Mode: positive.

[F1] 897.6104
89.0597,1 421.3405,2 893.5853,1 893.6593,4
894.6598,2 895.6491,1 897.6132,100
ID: Ion formula probably C44H90NaO16+. This ion alone may not settle the call. Eluted at 416 s.

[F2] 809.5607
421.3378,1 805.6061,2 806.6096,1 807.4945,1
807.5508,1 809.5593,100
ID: Ion formula probably C40H82NaO14+. This ion alone may not settle the call. Eluted at 417 s.

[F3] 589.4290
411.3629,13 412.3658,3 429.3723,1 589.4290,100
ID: Ion formula probably C30H62NaO9+. This ion alone may not settle the call. Eluted at 423 s.

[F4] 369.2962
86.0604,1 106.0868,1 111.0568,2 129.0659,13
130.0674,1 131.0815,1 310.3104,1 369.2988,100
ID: Composition C20H42NaO4+; not identified further. This ion alone may not settle the call. Eluted at 429 s.

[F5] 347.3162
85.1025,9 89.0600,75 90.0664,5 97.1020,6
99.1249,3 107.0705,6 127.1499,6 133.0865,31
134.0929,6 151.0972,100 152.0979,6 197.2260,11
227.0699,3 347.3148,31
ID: Ion C20H43O4+, likely [M+H]+ of C20H42O4; structure open. A better scan would help confirm this. Estimated probability 0.85. Eluted at 430 s.
Fragment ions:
97.1020: C7H13+
107.0705: C4H11O3+
151.0972: C6H15O4+
197.2260: C14H29+
347.3148: precursor
Chance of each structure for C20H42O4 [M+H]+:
2-[2-(2-tetradecoxyethoxy)ethoxy]ethanol, CCCCCCCCCCCCCCOCCOCCOCCO (34%)
2-[2-(2-tetradecan-5-yloxyethoxy)ethoxy]ethanol, CCCCCCCCCC(CCCC)OCCOCCOCCO (3%)
none of these (63%)

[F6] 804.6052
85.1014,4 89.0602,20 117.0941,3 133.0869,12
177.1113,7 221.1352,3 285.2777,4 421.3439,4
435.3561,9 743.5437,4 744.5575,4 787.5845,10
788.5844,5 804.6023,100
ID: Ion formula probably C40H86NO14+. A better scan would help confirm this. Eluted at 419 s.

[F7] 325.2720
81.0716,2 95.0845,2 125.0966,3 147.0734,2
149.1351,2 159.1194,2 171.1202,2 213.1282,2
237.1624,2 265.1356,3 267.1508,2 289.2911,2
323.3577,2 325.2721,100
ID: Composition C18H38NaO3+; not identified further. This ion alone may not settle the call. Eluted at 431 s.

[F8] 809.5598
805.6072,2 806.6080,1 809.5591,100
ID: Ion formula probably C40H82NaO14+. This ion alone may not settle the call. Eluted at 420 s.

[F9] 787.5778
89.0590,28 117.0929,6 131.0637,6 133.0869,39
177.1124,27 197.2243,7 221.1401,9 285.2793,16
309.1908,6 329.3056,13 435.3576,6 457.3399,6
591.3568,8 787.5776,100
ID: Low-mass fragments fit 89.0590 C4H9O2+. Eluted at 419 s.

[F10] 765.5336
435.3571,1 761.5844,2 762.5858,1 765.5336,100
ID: Ion formula probably C38H78NaO13+. This ion alone may not settle the call. Eluted at 419 s.

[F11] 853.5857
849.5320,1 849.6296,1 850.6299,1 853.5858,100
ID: Ion formula probably C42H86NaO15+. This ion alone may not settle the call. Eluted at 419 s.

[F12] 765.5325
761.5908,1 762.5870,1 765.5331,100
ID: Ion formula probably C38H78NaO13+. This ion alone may not settle the call. Eluted at 420 s.

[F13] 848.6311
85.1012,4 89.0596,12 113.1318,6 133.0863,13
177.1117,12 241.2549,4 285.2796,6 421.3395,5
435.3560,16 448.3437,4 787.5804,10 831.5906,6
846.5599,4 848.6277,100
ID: Ion formula probably C42H90NO15+. A better scan would help confirm this. Estimated probability 0.73. Eluted at 418 s.
Fragment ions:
85.1012: C6H13+
89.0596: C4H9O2+
113.1318: C8H17+
285.2796: C18H37O2+
448.3437: C27H46NO4+
787.5804: C40H83O14+ (loss of C2H7NO)
848.6277: precursor

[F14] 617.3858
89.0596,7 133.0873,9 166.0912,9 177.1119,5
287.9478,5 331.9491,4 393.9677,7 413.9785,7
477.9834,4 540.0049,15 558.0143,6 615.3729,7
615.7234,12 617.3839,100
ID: Low-mass fragments fit 89.0596 C4H9O2+. Eluted at 433 s.

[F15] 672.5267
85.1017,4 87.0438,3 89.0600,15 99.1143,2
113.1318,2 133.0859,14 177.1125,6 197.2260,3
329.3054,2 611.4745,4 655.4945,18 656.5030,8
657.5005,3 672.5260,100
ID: Ion C34H74NO11+, likely [M+NH4]+ of C34H70O11; structure open. Likely class: Organooxygen compounds. Estimated probability 0.93. Eluted at 421 s.
Fragment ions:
85.1017: C6H13+
87.0438: C4H7O2+
89.0600: C4H9O2+
113.1318: C8H17+
197.2260: C14H29+
329.3054: C20H41O3+
611.4745: C32H67O10+ (loss of C2H7NO)
672.5260: precursor
Chance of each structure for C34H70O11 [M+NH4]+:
CCCCCCCCCCCCCCOCCOCCOCCOCCOCCOCCOCCOCCOCCOCCO (49%)
none of these (51%)

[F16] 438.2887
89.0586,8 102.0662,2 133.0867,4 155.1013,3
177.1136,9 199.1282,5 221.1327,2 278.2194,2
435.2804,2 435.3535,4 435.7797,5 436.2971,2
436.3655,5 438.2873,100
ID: Low-mass fragments fit 102.0662 C3H8N3O+. Eluted at 418 s.

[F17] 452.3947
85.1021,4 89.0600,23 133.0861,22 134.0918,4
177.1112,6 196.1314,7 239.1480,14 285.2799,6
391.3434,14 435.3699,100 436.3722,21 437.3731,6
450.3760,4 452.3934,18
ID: Composition C24H54NO6+; not identified further. Eluted at 430 s.

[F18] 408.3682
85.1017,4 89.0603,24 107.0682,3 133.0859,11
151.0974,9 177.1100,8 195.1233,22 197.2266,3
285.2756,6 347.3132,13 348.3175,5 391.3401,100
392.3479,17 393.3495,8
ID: Tentatively 2-[2-[2-(2-tetradecoxyethoxy)ethoxy]ethoxy]ethanol, CCCCCCCCCCCCCCOCCOCCOCCOCCO or a related isomer (C22H46O5, [M+NH4]+). Likely class: Organooxygen compounds. A better scan would help confirm this. Estimated probability 0.63. Eluted at 430 s.
Fragment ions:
195.1233: C8H19O5+
391.3401: C22H47O5+ (loss of NH3)
Chance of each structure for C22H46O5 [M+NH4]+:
2-[2-[2-(2-tetradecoxyethoxy)ethoxy]ethoxy]ethanol, CCCCCCCCCCCCCCOCCOCCOCCOCCO (63%)
none of these (37%)

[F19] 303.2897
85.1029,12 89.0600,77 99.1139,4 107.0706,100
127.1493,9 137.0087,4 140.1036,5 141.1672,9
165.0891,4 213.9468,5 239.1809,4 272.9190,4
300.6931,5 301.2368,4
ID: Ion formula probably C18H39O3+. A better scan would help confirm this. Estimated probability 0.77. Eluted at 431 s.
Fragment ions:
107.0706: C4H11O3+
Chance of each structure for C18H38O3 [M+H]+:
2-(2-tetradecoxyethoxy)ethanol, CCCCCCCCCCCCCCOCCOCCO (10%)
2-methoxy-3-tetradecoxypropan-1-ol, CCCCCCCCCCCCCCOCC(CO)OC (6%)
2-(2-tetradecan-4-yloxyethoxy)ethanol, CCCCCCCCCCC(CCC)OCCOCCO (5%)
2-(2-tetradecan-7-yloxyethoxy)ethanol, CCCCCCCC(CCCCCC)OCCOCCO (3%)
2-[2-(8-ethyldodecan-6-yloxy)ethoxy]ethanol, CCCCCC(CC(CC)CCCC)OCCOCCO (3%)
none of these (73%)

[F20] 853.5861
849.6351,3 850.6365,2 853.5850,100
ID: Ion formula probably C42H86NaO15+. This ion alone may not settle the call. Eluted at 417 s.

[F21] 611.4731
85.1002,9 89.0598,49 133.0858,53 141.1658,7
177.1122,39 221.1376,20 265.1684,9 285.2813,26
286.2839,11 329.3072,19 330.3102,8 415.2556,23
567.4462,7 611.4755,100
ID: Likely CCCCCCCCCCCCCCOCCOCCOCCOCCOCCOCCOCCOCCOCCO or a close isomer (C32H66O10, [M+H]+). Likely class: Organooxygen compounds. Estimated probability 0.72. Eluted at 423 s.
Fragment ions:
85.1002: C6H13+
89.0598: C4H9O2+
221.1376: C10H21O5+
567.4462: C30H63O9+ (loss of C2H4O)
611.4755: precursor
Chance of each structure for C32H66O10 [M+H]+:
CCCCCCCCCCCCCCOCCOCCOCCOCCOCCOCCOCCOCCOCCO (72%)
none of these (28%)

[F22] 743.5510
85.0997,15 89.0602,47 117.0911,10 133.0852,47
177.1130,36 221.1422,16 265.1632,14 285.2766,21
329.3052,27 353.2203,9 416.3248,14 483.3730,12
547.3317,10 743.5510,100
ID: Ion formula probably C38H79O13+. A better scan would help confirm this. Eluted at 420 s.

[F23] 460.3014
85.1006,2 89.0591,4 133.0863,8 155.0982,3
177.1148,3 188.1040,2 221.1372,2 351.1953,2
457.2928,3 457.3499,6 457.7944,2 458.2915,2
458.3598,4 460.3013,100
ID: Low-mass fragments fit 89.0591 C4H9O2+, 85.1006 C6H13+. Eluted at 416 s.

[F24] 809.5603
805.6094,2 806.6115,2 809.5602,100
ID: Ion formula probably C40H82NaO14+. This ion alone may not settle the call. Eluted at 418 s.

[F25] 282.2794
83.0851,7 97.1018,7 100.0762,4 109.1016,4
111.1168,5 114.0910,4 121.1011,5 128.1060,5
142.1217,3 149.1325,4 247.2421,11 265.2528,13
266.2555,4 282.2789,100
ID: Ion C18H36NO+, likely [M+H]+ of C18H35NO; structure open. Likely class: Fatty Acyls. Estimated probability 0.87. Eluted at 423 s.
Fragment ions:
83.0851: C6H11+
97.1018: C7H13+
100.0762: C5H10NO+
109.1016: C8H13+
111.1168: C8H15+
114.0910: C6H12NO+
121.1011: C9H13+
128.1060: C7H14NO+
142.1217: C8H16NO+
149.1325: C11H17+
247.2421: C18H31+ (loss of H2O + NH3)
265.2528: C18H33O+ (loss of NH3)
282.2789: precursor

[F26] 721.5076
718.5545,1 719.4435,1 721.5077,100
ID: Ion formula probably C36H74NaO12+. This ion alone may not settle the call. Eluted at 419 s.

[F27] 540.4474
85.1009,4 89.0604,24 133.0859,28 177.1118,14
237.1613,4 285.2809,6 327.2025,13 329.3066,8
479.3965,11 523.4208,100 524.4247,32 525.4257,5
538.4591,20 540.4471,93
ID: Ion formula probably C28H62NO8+. A better scan would help confirm this. Estimated probability 0.73. Eluted at 426 s.
Fragment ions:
85.1009: C6H13+
327.2025: C14H31O8+
523.4208: C28H59O8+ (loss of NH3)
540.4471: precursor
Chance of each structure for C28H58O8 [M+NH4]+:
CCCCCCCCCCCCCCOCCOCCOCCOCCOCCOCCOCCO (24%)
none of these (76%)

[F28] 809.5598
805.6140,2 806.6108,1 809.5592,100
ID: Ion formula probably C40H82NaO14+. This ion alone may not settle the call. Eluted at 418 s.

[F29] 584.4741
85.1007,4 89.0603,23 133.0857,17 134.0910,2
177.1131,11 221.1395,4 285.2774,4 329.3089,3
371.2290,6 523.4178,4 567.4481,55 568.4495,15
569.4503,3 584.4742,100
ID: Tentatively CCCCCCCCCCCCCCOCCOCCOCCOCCOCCOCCOCCOCCO or a related isomer (C30H62O9, [M+NH4]+). Likely class: Organooxygen compounds. Estimated probability 0.51. Eluted at 424 s.
Fragment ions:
85.1007: C6H13+
89.0603: C4H9O2+
285.2774: C18H37O2+
371.2290: C16H35O9+
523.4178: C28H59O8+ (loss of C2H7NO)
567.4481: C30H63O9+ (loss of NH3)
584.4742: precursor
Chance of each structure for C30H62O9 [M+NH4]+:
CCCCCCCCCCCCCCOCCOCCOCCOCCOCCOCCOCCOCCO (51%)
none of these (49%)
